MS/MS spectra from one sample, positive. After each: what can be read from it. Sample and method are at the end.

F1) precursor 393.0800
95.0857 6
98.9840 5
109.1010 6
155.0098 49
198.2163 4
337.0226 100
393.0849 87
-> Small ions: 109.1010 C8H13+, 95.0857 C7H11+. No formula scored well. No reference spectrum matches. RT 306 s.

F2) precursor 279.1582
95.0856 16 C7H11+ (loss of C9H12O4)
119.0852 11 C9H11+ (loss of C7H12O4)
121.1007 12 C9H13+ (loss of C7H10O4)
123.0803 16 C8H11O+ (loss of C8H12O3)
135.1163 20 C10H15+ (loss of C6H8O4)
137.0960 10 C9H13O+ (loss of C7H10O3)
147.1168 10 C11H15+ (loss of C5H8O4)
149.0229 100 C8H5O3+ (loss of C8H18O)
151.1111 98 C10H15O+ (loss of C6H8O3)
163.1113 86 C11H15O+ (loss of C5H8O3)
201.0451 14
233.1880 18
261.1815 26
261.2198 13
-> C16H23O4+; most likely C16H22O4 as [M+H]+. No structure assigned. RT 313 s.
Chance of each structure for C16H22O4 [M+H]+: Dibutyl phthalate, CCCCOC(=O)c1ccccc1C(=O)OCCCC (0.12) | none of these (0.88)

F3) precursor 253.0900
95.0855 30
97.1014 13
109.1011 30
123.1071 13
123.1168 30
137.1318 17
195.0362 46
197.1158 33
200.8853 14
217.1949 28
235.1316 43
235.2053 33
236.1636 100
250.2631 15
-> Small ions: 123.1168 C9H15+, 109.1011 C8H13+, 97.1014 C7H13+, 95.0855 C7H11+. No formula scored well. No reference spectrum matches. RT 314 s.

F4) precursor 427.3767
101.0595 46 C5H9O2+
111.0438 100 C6H7O2+
129.0543 57 C6H9O3+
147.0644 6 C6H11O4+
269.2106 5 C16H29O3+ (loss of C10H22O)
-> C26H51O4+; most likely C26H50O4 as [M+H]+. No structure assigned. Class: Fatty Acyls. RT 315 s.
Chance of each structure for C26H50O4 [M+H]+: bis(8-methylnonyl) hexanedioate, CC(C)CCCCCCCOC(=O)CCCCC(=O)OCCCCCCCC(C)C (0.21) | didecyl hexanedioate, CCCCCCCCCCOC(=O)CCCCC(=O)OCCCCCCCCCC (0.08) | bis(5-methyl-2-propan-2-ylhexyl) hexanedioate, CC(C)CCC(COC(=O)CCCCC(=O)OCC(CCC(C)C)C(C)C)C(C)C (0.03) | none of these (0.68)

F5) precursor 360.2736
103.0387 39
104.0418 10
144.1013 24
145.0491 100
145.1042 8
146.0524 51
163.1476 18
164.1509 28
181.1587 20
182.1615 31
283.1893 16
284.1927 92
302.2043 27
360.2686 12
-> Best ion formula, uncertain: C19H38NO5+. A better scan would help confirm this. RT 327 s.

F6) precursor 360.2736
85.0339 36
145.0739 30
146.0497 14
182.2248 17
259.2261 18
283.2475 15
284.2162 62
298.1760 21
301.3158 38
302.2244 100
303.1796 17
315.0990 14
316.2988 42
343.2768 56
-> Best ion formula, uncertain: C19H38NO5+. A better scan would help confirm this. Some main peaks are unassigned, so the spectrum may be mixed. RT 328 s.

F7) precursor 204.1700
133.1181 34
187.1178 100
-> Ion formula C9H22N3O2+; adduct and structure open. A better scan would help confirm this. Some main peaks are unassigned, so the spectrum may be mixed. RT 336 s.

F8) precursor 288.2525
106.0860 100 C4H12NO2+ (loss of C12H22O)
177.0668 8
178.0701 23
227.1997 39 C14H27O2+ (loss of C2H7NO)
270.2419 5 C16H32NO2+ (loss of H2O)
288.2520 16 precursor
-> [M+H]+ of C16H33NO3; probably Lauryl diethanolamide, CCCCCCCCCCCC(=O)N(CCO)CCO or a near isomer. RT 361 s.
Chance of each structure for C16H33NO3 [M+H]+: Lauryl diethanolamide, CCCCCCCCCCCC(=O)N(CCO)CCO (0.43) | none of these (0.57)

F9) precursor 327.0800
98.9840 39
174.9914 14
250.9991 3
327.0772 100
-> Ranked ion formulas (unconfirmed): C9H21NaO9P+ (score 0.17, explains 70%). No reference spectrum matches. RT 372 s.

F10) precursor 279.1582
95.0853 29 C7H11+ (loss of C9H12O4)
109.1010 17 C8H13+ (loss of C8H10O4)
121.1010 8 C9H13+ (loss of C7H10O4)
123.0796 9 C8H11O+ (loss of C8H12O3)
123.1164 17 C9H15+ (loss of C7H8O4)
135.1173 10 C10H15+ (loss of C6H8O4)
137.1321 14 C10H17+ (loss of C6H6O4)
149.0228 100 C8H5O3+ (loss of C8H18O)
149.1326 8 C11H17+ (loss of C5H6O4)
151.1111 18 C10H15O+ (loss of C6H8O3)
163.1115 12 C11H15O+ (loss of C5H8O3)
201.0446 10
219.0553 15
261.2194 16
-> C16H23O4+; most likely C16H22O4 as [M+H]+. No structure assigned. Class: Benzene and substituted derivatives. RT 374 s.
Chance of each structure for C16H22O4 [M+H]+: Dibutyl phthalate, CCCCOC(=O)c1ccccc1C(=O)OCCCC (0.20) | Diisobutyl phthalate, CC(C)COC(=O)c1ccccc1C(=O)OCC(C)C (0.09) | Octyl hydrogen phthalate, CCCCCCCCOC(=O)c1ccccc1C(=O)O (0.05) | MEHP, CCCCC(CC)COC(=O)c1ccccc1C(=O)O (0.04) | Di-tert-butyl phthalate, CC(C)(C)OC(=O)c1ccccc1C(=O)OC(C)(C)C (0.03) | none of these (0.59)

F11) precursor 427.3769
101.0595 71 C5H9O2+
111.0437 100 C6H7O2+
129.0543 43 C6H9O3+
413.2645 4
-> C26H51O4+; most likely C26H50O4 as [M+H]+. No structure assigned. RT 380 s.
Chance of each structure for C26H50O4 [M+H]+: bis(8-methylnonyl) hexanedioate, CC(C)CCCCCCCOC(=O)CCCCC(=O)OCCCCCCCC(C)C (0.21) | didecyl hexanedioate, CCCCCCCCCCOC(=O)CCCCC(=O)OCCCCCCCCCC (0.08) | bis(5-methyl-2-propan-2-ylhexyl) hexanedioate, CC(C)CCC(COC(=O)CCCCC(=O)OCC(CCC(C)C)C(C)C)C(C)C (0.03) | none of these (0.68)

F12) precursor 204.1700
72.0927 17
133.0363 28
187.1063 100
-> Ion formula C9H22N3O2+; adduct and structure open. A better scan would help confirm this. Some main peaks are unassigned, so the spectrum may be mixed. RT 397 s.

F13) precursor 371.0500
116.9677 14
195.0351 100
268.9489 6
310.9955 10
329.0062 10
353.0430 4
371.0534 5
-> Ranked ion formulas (unconfirmed): C15H16FN2O4S2+ (score 0.36, explains 83%). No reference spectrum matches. RT 418 s.

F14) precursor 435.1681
98.9839 22 H4O4P+
117.0096 10
165.0305 25 C5H10O4P+
183.0410 61
229.0017 100 C5H11O6P2+
379.1061 8 C15H25O7P2+ (loss of C4H8)
391.2590 21
435.1629 6
-> C19H33O7P2+; most likely C19H32O7P2 as [M+H]+. No structure assigned. RT 422 s.
Chance of each structure for C19H32O7P2 [M+H]+: CC(C)(C)c1ccc(OP2OCC(CO)(COP(O)O)CO2)c(C(C)(C)C)c1 (in silico) (0.18) | none of these (0.82)

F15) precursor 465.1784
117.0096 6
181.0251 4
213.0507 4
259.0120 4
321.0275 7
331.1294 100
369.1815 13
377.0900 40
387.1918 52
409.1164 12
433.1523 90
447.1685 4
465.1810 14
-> Neutral losses: CH4O to 433.1523, C4H8 to 409.1164. No formula scored well. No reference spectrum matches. RT 433 s.

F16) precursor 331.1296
98.9840 4 H4O4P+
101.0595 6 C5H9O2+
175.0149 72 C6H8O4P+ (loss of C9H16O2)
227.0460 6 C10H12O4P+ (loss of C5H12O2)
231.0773 19 C10H16O4P+ (loss of C5H8O2)
275.0670 20 C11H16O6P+ (loss of C4H8)
331.1295 100 precursor
-> Best ion formula, uncertain: C15H24O6P+. RT 484 s.
Chance of each structure for C15H23O6P [M+H]+: CCCCOP(=O)(OCC1(CO)COC1)Oc1ccccc1 (in silico) (0.15) | none of these (0.85)

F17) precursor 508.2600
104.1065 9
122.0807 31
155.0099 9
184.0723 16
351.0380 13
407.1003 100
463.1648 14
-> Small ions: 122.0807 C4H12NO3+, 104.1065 C5H14NO+. No formula scored well. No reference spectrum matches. RT 487 s.

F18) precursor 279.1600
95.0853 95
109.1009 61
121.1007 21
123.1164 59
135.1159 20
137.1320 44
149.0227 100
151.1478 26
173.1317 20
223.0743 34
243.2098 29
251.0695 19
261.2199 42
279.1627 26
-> Ranked ion formulas (unconfirmed): C13H27O4S+ (score 0.53, explains 73%). Top candidate: [M+H]+ of C13H26O4S. Under C13H27O4S+: fragment formulas: 173.1317 C13H17+, 151.1478 C11H19+, 137.1320 C10H17+, 135.1159 C10H15+, 123.1164 C9H15+, 121.1007 C9H13+, 109.1009 C8H13+, 95.0853 C7H11+. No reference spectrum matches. RT 502 s.

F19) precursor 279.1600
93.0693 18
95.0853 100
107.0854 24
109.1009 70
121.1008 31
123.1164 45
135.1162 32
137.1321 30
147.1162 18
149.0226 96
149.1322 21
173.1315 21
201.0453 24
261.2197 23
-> Small ions: 173.1315 C13H17+, 149.1322 C11H17+, 147.1162 C11H15+, 137.1321 C10H17+, 135.1162 C10H15+, 123.1164 C9H15+, 121.1008 C9H13+, 109.1009 C8H13+, 107.0854 C8H11+, 95.0853 C7H11+, 93.0693 C7H9+. Ranked ion formulas (unconfirmed): C13H27O4S+ (score 0.24, explains 91%). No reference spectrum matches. RT 568 s.

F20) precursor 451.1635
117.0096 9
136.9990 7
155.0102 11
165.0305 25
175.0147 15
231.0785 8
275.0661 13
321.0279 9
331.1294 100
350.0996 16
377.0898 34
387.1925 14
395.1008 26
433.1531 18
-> Neutral losses: H2O to 433.1531, C4H8 to 395.1008. No formula scored well. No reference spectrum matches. RT 590 s.

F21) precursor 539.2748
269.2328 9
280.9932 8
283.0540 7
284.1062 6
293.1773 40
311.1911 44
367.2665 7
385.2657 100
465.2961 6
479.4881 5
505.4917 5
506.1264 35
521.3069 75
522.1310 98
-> Best ion formula, uncertain: C28H44O8P+. This ion alone may not settle the call. Some main peaks are unassigned, so the spectrum may be mixed. RT 609 s.

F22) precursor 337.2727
93.0697 6 C7H9+
95.0854 18 C7H11+
107.0853 5 C8H11+
109.1009 17 C8H13+
121.1010 10 C9H13+
123.1166 10 C9H15+
133.1009 7 C10H13+
135.1165 5 C10H15+
137.1318 5 C10H17+
147.1160 6 C11H15+ (loss of C10H22O3)
149.1318 4 C11H17+ (loss of C10H20O3)
161.1328 5 C12H17+ (loss of C9H20O3)
263.2360 6 C18H31O+ (loss of C3H6O2)
337.2727 100 precursor
-> Likely the lipid MG 18:2 (C21H38O4, [M+H-H2O]+). RT 609 s.

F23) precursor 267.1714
95.0853 4 C7H11+ (loss of C5H17O4P)
98.9839 100 H4O4P+ (loss of C12H24)
109.1008 4 C8H13+ (loss of C4H15O4P)
123.0797 6 C8H11O+ (loss of C4H17O3P)
169.0851 8
249.1829 10
-> [M+H]+ of C12H27O4P; probably Tributyl phosphate, CCCCOP(=O)(OCCCC)OCCCC or a near isomer. RT 638 s.
Chance of each structure for C12H27O4P [M+H]+: Tributyl phosphate, CCCCOP(=O)(OCCCC)OCCCC (0.44) | none of these (0.56)

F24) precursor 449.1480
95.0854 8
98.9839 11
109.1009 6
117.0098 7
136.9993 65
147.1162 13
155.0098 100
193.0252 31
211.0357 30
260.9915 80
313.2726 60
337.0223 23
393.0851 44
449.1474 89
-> Neutral losses: C4H8 to 393.0851. Small ions: 147.1162 C11H15+, 109.1009 C8H13+, 95.0854 C7H11+. No formula scored well. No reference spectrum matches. RT 640 s.

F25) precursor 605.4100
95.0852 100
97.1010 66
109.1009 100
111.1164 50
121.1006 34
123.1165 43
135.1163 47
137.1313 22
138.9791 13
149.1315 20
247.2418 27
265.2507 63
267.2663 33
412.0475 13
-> Small ions: 149.1315 C11H17+, 137.1313 C10H17+, 135.1163 C10H15+, 123.1165 C9H15+, 121.1006 C9H13+, 111.1164 C8H15+, 109.1009 C8H13+, 97.1010 C7H13+, 95.0852 C7H11+. Ranked ion formulas (unconfirmed): C32H58N2NaO7+ (score 0.12, explains 77%); C40H58ClO2+ (score 0.09, explains 77%). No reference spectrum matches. RT 645 s.

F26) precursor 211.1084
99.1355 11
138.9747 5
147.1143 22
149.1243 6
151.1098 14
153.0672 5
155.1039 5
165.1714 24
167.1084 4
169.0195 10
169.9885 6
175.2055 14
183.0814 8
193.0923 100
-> Best ion formula, uncertain: C8H20O4P+. A better scan would help confirm this. Some main peaks are unassigned, so the spectrum may be mixed. RT 650 s.

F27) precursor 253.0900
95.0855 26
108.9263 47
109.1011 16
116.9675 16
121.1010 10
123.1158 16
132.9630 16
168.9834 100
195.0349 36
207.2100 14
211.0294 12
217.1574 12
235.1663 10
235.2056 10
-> Small ions: 123.1158 C9H15+, 121.1010 C9H13+, 109.1011 C8H13+, 95.0855 C7H11+. No formula scored well. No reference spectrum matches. RT 651 s.

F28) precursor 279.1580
93.0697 9 C7H9+ (loss of C9H14O4)
95.0854 32 C7H11+ (loss of C9H12O4)
107.0851 11 C8H11+ (loss of C8H12O4)
109.1008 27 C8H13+ (loss of C8H10O4)
119.0854 7 C9H11+ (loss of C7H12O4)
121.1007 11 C9H13+ (loss of C7H10O4)
123.1166 20 C9H15+ (loss of C7H8O4)
135.1160 15 C10H15+ (loss of C6H8O4)
137.0958 10 C9H13O+ (loss of C7H10O3)
137.1324 9 C10H17+ (loss of C6H6O4)
149.0228 100 C8H5O3+ (loss of C8H18O)
201.0456 23
219.0562 15
261.2191 14
-> C16H23O4+; most likely C16H22O4 as [M+H]+. No structure assigned. RT 653 s.
Chance of each structure for C16H22O4 [M+H]+: Dibutyl phthalate, CCCCOC(=O)c1ccccc1C(=O)OCCCC (0.30) | Diisobutyl phthalate, CC(C)COC(=O)c1ccccc1C(=O)OCC(C)C (0.07) | none of these (0.63)

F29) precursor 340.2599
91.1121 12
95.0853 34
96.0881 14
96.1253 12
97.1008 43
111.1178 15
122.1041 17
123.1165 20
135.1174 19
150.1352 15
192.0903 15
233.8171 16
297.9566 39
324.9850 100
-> Small ions: 123.1165 C9H15+, 97.1008 C7H13+, 95.0853 C7H11+. No formula scored well. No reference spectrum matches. RT 654 s.

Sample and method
Organism or sample type: Mus musculus
Mass spectrometer: LTQ Orbitrap Velos
Material: lung
Time: 2 days
Method: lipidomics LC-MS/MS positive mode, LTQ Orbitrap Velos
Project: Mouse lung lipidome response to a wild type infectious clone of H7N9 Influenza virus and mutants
Keywords: omics, lipidomics, H7N9
